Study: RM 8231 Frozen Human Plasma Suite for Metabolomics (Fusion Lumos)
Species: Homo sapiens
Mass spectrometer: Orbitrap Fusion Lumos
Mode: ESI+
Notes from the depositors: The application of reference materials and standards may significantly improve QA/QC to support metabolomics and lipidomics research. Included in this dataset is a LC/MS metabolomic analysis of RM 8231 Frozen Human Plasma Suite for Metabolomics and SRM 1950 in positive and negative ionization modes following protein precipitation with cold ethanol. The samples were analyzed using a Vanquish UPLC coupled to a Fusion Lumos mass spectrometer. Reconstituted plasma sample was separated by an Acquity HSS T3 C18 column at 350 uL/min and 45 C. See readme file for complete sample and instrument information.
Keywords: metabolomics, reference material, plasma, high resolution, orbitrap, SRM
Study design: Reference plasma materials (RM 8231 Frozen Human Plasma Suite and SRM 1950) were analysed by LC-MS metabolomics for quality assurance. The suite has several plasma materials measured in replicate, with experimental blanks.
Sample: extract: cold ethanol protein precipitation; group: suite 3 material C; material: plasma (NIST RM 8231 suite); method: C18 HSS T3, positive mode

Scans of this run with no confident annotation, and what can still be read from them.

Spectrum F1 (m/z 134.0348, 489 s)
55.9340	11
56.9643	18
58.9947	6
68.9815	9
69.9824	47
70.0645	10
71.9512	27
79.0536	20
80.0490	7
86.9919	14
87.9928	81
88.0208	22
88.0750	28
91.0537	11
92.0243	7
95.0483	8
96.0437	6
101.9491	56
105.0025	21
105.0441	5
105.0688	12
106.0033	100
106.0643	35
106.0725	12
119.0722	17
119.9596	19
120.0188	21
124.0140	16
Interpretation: Mass differences fit C2H4 to 106.0033, C2H6O to 87.9928. Small ions: 95.0483 C6H7O+, 79.0536 C6H7+, 70.0645 C4H8N+. No confident formula. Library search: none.

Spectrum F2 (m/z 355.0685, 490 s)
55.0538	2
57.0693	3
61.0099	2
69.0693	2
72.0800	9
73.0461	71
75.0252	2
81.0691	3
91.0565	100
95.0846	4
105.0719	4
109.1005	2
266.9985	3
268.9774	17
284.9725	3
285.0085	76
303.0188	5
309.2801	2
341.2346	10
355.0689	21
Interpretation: Likely siloxane background ion.

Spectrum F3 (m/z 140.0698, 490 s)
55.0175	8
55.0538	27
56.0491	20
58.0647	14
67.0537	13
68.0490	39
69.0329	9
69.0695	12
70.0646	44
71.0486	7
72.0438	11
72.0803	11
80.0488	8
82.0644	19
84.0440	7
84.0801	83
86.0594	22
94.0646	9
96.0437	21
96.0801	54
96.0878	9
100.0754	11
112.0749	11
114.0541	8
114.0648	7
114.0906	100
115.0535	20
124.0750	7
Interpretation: Ion formula C7H10NO2+; adduct and structure open.
Peak formulas, by exact mass: 55.0175 C3H3O+; 55.0538 C4H7+; 56.0491 C3H6N+; 58.0647 C3H8N+; 67.0537 C5H7+; 68.0490 C4H6N+; 69.0329 C4H5O+; 69.0695 C5H9+; 70.0646 C4H8N+; 71.0486 C4H7O+; 72.0438 C3H6NO+; 80.0488 C5H6N+; 82.0644 C5H8N+; 84.0440 C4H6NO+; 84.0801 C5H10N+; 86.0594 C4H8NO+; 94.0646 C6H8N+; 96.0437 C5H6NO+; 96.0801 C6H10N+; 112.0749 C6H10NO+; 114.0541 C5H8NO2+

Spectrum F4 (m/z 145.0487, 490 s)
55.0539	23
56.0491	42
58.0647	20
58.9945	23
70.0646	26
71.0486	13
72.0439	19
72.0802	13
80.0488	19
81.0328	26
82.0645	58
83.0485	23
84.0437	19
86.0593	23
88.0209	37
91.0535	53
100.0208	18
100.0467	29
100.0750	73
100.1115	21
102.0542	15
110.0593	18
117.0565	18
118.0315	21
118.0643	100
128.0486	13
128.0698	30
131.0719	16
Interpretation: Mass differences fit CH2O2 + H2O to 81.0328, C2H2O3 to 71.0486. Small ions: 110.0593 C6H8NO+, 91.0535 C7H7+, 84.0437 C4H6NO+, 83.0485 C5H7O+, 82.0645 C5H8N+, 81.0328 C5H5O+, 80.0488 C5H6N+, 72.0439 C3H6NO+, 71.0486 C4H7O+, 55.0539 C4H7+. No confident formula. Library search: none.

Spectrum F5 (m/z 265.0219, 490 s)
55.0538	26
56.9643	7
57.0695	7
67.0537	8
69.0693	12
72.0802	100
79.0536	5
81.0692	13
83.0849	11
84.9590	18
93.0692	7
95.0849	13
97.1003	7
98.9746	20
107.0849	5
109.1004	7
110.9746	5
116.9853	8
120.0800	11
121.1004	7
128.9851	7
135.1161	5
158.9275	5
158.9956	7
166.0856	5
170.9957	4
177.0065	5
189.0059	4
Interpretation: Reads as calcium adduct ion (CaC7H13O8+). A better scan would help confirm this.

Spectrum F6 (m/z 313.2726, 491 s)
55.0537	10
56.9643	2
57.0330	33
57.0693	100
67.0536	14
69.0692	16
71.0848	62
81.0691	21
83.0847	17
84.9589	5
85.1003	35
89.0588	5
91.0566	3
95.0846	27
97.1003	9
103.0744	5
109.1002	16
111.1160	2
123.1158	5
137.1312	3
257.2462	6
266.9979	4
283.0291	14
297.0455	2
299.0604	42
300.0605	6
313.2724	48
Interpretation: Tentatively the lipid MG 16:0 (C19H38O4, [M+H-H2O]+).
Peak formulas, by exact mass: 55.0537 C4H7+; 57.0330 C3H5O+; 57.0693 C4H9+; 67.0536 C5H7+; 69.0692 C5H9+; 71.0848 C5H11+; 81.0691 C6H9+; 83.0847 C6H11+; 85.1003 C6H13+; 95.0846 C7H11+; 97.1003 C7H13+; 103.0744 C5H11O2+; 109.1002 C8H13+; 123.1158 C9H15+; 257.2462 C16H33O2+; 313.2724 C19H37O3+ precursor

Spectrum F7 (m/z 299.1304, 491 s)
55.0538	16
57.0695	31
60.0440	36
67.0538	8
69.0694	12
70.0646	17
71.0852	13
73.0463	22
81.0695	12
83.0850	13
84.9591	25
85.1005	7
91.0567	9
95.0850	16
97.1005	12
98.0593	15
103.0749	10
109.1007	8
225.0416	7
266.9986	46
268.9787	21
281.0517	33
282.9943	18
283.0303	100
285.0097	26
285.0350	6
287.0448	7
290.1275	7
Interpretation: Small ions: 109.1007 C8H13+, 103.0749 C5H11O2+, 98.0593 C5H8NO+, 97.1005 C7H13+, 95.0850 C7H11+, 85.1005 C6H13+, 83.0850 C6H11+, 81.0695 C6H9+, 71.0852 C5H11+, 70.0646 C4H8N+, 69.0694 C5H9+, 67.0538 C5H7+, 60.0440 C2H6NO+, 57.0695 C4H9+, 55.0538 C4H7+. No confident formula. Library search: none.

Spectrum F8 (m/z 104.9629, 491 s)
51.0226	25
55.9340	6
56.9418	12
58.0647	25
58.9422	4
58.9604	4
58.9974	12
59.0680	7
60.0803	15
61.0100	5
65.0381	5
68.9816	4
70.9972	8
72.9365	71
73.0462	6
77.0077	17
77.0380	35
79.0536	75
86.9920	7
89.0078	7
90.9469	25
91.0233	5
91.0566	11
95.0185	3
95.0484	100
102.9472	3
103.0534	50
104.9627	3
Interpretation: Mass differences fit CH4O to 72.9365. No confident formula. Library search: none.

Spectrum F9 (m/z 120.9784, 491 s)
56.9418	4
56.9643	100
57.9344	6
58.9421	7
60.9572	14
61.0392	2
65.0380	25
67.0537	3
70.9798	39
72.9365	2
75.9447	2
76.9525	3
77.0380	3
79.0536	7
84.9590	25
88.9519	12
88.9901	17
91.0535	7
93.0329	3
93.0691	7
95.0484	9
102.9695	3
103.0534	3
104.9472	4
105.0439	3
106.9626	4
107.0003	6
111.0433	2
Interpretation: Mass differences fit CH4O to 88.9519, C2H4O2 to 60.9572. No confident formula. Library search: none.

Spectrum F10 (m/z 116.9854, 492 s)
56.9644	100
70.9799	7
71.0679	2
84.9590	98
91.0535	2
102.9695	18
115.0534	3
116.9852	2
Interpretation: Likely inorganic or metal-containing ion.

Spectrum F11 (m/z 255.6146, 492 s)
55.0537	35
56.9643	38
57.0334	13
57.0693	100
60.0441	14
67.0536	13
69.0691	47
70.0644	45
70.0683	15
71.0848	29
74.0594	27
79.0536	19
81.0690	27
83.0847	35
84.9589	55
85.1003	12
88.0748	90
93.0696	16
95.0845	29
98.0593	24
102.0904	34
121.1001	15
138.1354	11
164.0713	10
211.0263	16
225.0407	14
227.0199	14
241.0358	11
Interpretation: Small ions: 55.0537 C4H7+. No confident formula. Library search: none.

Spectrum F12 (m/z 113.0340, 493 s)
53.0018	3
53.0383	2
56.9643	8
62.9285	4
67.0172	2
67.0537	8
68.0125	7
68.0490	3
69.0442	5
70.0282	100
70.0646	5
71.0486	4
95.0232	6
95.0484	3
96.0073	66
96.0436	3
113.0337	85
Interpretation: Tentatively Uracil, O=c1cc[nH]c(=O)[nH]1 (C4H4N2O2, [M+H]+). Class: Diazines.
Peak formulas, by exact mass: 68.0125 C3H2NO+; 69.0442 C3H5N2+; 70.0282 C3H4NO+; 95.0232 C4H3N2O+; 96.0073 C4H2NO2+; 113.0337 C4H5N2O2+ precursor
Possible structures for C4H4N2O2 [M+H]+ (probability): Uracil, O=c1cc[nH]c(=O)[nH]1 (61%); none of these (39%)

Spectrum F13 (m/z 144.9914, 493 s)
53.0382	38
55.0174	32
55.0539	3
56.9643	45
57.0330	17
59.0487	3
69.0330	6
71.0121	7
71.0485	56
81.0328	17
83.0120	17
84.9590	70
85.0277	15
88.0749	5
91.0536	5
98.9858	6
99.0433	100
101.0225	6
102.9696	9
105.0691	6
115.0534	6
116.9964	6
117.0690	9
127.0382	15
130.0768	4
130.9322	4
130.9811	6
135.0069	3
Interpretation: Small ions: 83.0120 C4H3O2+, 71.0121 C3H3O2+. No confident formula. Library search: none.

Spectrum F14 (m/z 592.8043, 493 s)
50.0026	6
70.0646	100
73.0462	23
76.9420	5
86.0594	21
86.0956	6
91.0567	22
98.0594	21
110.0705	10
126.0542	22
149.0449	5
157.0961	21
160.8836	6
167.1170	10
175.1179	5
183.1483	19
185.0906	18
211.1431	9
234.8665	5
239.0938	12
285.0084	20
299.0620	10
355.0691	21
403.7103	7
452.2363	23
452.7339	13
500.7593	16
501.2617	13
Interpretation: Small ions: 167.1170 C9H15N2O+, 157.0961 C7H13N2O2+, 149.0449 C6H5N4O+, 126.0542 C6H8NO2+, 110.0705 C5H8N3+, 98.0594 C5H8NO+, 86.0956 C5H12N+, 86.0594 C4H8NO+, 70.0646 C4H8N+. No confident formula. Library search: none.

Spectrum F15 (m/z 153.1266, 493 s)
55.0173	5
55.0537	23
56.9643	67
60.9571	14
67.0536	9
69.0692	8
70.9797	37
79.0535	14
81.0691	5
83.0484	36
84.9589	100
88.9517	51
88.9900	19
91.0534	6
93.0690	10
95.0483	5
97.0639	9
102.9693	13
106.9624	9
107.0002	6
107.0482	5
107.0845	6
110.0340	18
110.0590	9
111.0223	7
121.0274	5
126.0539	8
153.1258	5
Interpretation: Likely formula C10H16O ([M+H]+, ion C10H17O+). Much of the strong signal is not assigned to this ion.

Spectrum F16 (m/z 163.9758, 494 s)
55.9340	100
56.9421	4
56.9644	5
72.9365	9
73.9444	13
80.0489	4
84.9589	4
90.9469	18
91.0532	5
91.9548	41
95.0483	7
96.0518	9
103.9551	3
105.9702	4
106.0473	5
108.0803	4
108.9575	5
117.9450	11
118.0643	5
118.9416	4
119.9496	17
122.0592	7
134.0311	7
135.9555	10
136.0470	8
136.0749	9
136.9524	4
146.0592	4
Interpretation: Reads as iron adduct ion (FeC3H8O4+).

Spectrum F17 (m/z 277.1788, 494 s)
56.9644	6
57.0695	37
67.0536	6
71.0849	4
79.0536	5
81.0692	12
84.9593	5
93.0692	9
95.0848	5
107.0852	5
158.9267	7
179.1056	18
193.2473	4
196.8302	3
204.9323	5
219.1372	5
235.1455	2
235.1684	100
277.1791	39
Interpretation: Likely formula C17H24O3 ([M+H]+, ion C17H25O3+).
Peak formulas, by exact mass: 57.0695 C4H9+; 67.0536 C5H7+; 71.0849 C5H11+; 79.0536 C6H7+; 81.0692 C6H9+; 93.0692 C7H9+; 95.0848 C7H11+; 107.0852 C8H11+; 179.1056 C11H15O2+; 219.1372 C14H19O2+; 235.1684 C15H23O2+; 277.1791 C17H25O3+ precursor
Possible structures for C17H24O3 [M+H]+ (probability): (2,6-ditert-butyl-4-formylphenyl) acetate, CC(=O)Oc1c(C(C)(C)C)cc(C=O)cc1C(C)(C)C (28%); (2,4-ditert-butyl-6-formylphenyl) acetate, CC(=O)Oc1c(C=O)cc(C(C)(C)C)cc1C(C)(C)C (5%); (3,6-ditert-butyl-2-formylphenyl) acetate, CC(=O)Oc1c(C(C)(C)C)ccc(C(C)(C)C)c1C=O (3%); CC(=O)OC=C1C=C(C(C)(C)C)C(=O)C(C(C)(C)C)=C1 (3%); none of these (61%)

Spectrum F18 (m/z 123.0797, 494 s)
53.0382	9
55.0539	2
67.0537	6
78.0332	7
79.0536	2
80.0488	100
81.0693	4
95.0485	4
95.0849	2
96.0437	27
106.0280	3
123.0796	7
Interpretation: Ion formula probably C8H11O+. Another ion of the same compound would help confirm this. Much of the strong signal is not assigned to this ion.

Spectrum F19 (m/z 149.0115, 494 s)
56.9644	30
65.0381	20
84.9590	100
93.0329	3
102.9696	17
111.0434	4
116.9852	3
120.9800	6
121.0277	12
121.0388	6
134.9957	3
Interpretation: Reads as calcium adduct ion (CaC3H9O4+). A better scan would help confirm this.
